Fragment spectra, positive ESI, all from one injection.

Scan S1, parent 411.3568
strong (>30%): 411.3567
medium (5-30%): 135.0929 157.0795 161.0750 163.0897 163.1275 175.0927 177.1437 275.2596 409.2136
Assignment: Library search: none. No confident formula. Elutes at 471 s.

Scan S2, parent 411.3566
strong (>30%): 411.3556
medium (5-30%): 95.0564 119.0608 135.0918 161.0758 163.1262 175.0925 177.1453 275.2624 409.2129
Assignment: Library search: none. No confident formula. Fragments with one fitting formula: 135.0918 C8H11N2+, 119.0608 C7H7N2+. Elutes at 473 s.

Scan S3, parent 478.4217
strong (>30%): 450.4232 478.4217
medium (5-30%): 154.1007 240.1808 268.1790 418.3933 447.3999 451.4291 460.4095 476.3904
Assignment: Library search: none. No confident formula. Losses from the precursor: H2O to 460.4095. Elutes at 476 s.

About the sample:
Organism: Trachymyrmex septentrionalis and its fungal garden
Mass spectrometer: impact HD
Material: fungus garden
Latitude and longitude as deposited: 39.87 N, 74.53 W
Extract: dichloromethane:methanol 2:1
Data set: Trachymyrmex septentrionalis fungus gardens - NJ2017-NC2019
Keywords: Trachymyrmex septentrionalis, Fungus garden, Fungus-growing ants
